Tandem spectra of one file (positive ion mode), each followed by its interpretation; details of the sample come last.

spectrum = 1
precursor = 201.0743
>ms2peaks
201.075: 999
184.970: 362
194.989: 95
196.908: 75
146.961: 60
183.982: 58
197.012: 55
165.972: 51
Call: Likely inorganic or metal-containing ion. A better scan would help confirm this. It comes off at 114 s.

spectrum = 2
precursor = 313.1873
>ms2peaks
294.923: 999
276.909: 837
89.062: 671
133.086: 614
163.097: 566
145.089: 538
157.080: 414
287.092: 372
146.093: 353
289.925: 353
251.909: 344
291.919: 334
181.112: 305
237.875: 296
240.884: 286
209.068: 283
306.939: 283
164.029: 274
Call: Tentative composition C13H29O8+. A better scan would help confirm this. Some main peaks are unassigned, so the spectrum may be mixed. It comes off at 114 s.

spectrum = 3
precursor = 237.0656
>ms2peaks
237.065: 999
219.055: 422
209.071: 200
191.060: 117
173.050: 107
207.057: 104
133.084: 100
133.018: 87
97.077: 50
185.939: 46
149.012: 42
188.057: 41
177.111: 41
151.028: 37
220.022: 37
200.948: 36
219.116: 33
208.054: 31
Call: Likely metal adduct ion. It comes off at 116 s.

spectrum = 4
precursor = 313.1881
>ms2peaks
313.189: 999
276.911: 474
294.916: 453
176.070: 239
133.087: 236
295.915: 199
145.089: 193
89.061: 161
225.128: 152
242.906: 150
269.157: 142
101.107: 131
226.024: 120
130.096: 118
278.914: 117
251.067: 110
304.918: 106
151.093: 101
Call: Tentative composition C13H29O8+. A better scan would help confirm this. Some main peaks are unassigned, so the spectrum may be mixed. It comes off at 117 s.

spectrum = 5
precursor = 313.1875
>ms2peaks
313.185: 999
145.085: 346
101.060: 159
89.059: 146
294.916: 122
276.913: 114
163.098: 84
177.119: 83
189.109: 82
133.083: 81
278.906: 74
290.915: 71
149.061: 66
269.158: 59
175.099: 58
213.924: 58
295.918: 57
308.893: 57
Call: Ion formula C13H29O8+; adduct and structure open. A better scan would help confirm this. It comes off at 119 s.

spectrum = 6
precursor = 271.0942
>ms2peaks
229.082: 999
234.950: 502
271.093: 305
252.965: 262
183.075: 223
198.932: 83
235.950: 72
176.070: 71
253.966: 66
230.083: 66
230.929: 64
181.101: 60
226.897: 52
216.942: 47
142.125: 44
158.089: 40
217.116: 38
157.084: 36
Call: Likely formula C11H14N2O6 ([M+H]+, ion C11H15N2O6+). Class: Carboxylic acids and derivatives. A better scan would help confirm this. It comes off at 121 s.
Assigned peaks: m/z 176.070 C10H10NO2+ (CH5NO4 lost); m/z 183.075 C8H11N2O3+ (C3H4O3 lost); m/z 229.082 C9H13N2O5+ (C2H2O lost); m/z 271.093 precursor

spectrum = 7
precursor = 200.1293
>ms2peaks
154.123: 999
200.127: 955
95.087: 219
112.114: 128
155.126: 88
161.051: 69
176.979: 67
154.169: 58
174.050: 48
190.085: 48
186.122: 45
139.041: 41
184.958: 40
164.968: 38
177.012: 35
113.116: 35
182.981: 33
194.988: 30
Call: Likely formula C10H17NO3 ([M+H]+, ion C10H18NO3+). A better scan would help confirm this. It comes off at 122 s.
Assigned peaks: m/z 95.087 C7H11+; m/z 154.123 C9H16NO+ (CH2O2 lost); m/z 200.127 precursor
Ranked candidates for C10H17NO3 [M+H]+: 13% 1-acetamido-4-methylcyclohexane-1-carboxylic acid, CC(=O)NC1(C(=O)O)CCC(C)CC1; 87% other

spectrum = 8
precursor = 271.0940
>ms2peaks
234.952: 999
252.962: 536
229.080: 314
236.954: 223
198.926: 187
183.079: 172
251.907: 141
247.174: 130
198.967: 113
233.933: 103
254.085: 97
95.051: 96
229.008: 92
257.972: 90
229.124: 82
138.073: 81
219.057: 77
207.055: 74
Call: Tentative composition C11H15N2O6+. A better scan would help confirm this. Some main peaks are unassigned, so the spectrum may be mixed. It comes off at 123 s.

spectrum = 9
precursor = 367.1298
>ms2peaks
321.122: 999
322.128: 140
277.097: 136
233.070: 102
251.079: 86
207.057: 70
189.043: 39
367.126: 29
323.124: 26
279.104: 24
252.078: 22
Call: Neutral losses: CH2O2 to 321.122. Candidate ion formulas, none certain: C20H19N2O5+, score 0.86. The first would be C20H18N2O5 as [M+H]+. Assuming C20H19N2O5+: main product ions: 321.122 C19H17N2O3+, 277.097 C17H13N2O2+, 233.070 C15H9N2O+, 207.057 C13H7N2O+. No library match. It comes off at 124 s.

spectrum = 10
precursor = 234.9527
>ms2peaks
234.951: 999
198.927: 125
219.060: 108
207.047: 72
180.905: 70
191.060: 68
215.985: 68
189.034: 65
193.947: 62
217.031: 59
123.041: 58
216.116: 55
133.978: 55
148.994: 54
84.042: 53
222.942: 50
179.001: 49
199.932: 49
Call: Likely inorganic or metal-containing ion. A better scan would help confirm this. It comes off at 124 s.

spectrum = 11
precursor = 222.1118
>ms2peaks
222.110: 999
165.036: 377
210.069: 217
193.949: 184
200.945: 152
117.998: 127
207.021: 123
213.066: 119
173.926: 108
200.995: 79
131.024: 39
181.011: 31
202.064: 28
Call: Ion formula C10H17NNaO3+; adduct and structure open. Another ion of the same compound would help confirm this. Some main peaks are unassigned, so the spectrum may be mixed. It comes off at 124 s.

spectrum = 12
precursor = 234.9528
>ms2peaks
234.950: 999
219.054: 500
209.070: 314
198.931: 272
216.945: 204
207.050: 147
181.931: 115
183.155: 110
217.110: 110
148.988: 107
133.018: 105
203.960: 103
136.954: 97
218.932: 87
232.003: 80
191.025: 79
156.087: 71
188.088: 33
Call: Likely inorganic or metal-containing ion. A better scan would help confirm this. It comes off at 125 s.

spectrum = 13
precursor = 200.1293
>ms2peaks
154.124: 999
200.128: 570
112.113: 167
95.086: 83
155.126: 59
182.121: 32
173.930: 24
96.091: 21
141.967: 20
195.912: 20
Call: Likely formula C10H17NO3 ([M+H]+, ion C10H18NO3+). Class: Carboxylic acids and derivatives. A better scan would help confirm this. It comes off at 126 s.
Assigned peaks: m/z 95.086 C7H11+; m/z 112.113 C7H14N+ (C3H4O3 lost); m/z 154.124 C9H16NO+ (CH2O2 lost); m/z 200.128 precursor
Ranked candidates for C10H17NO3 [M+H]+: 25% 4-(acetamidomethyl)cyclohexane-1-carboxylic acid, CC(=O)NCC1CCC(C(=O)O)CC1; 6% 1-acetamido-4-methylcyclohexane-1-carboxylic acid, CC(=O)NC1(C(=O)O)CCC(C)CC1; 5% 2-acetamido-2-cyclohexylacetic acid, CC(=O)NC(C(=O)O)C1CCCCC1; 64% other

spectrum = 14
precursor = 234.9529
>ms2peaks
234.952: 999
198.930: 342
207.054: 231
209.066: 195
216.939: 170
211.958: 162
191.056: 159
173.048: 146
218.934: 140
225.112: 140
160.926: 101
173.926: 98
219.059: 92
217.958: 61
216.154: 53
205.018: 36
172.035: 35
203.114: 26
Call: Likely inorganic or metal-containing ion. A better scan would help confirm this. It comes off at 127 s.

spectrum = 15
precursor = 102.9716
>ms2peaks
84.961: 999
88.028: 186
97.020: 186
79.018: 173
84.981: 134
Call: Likely inorganic or metal-containing ion. A better scan would help confirm this. It comes off at 129 s.

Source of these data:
Source: Homo sapiens
Instrument: maXis
Extract: ethanol-water 1:1
Method: C18 reverse phase, ESI positive, maXis
Material: facial skin swab
Clinical group: healthy
Title: Shiseido skin samples
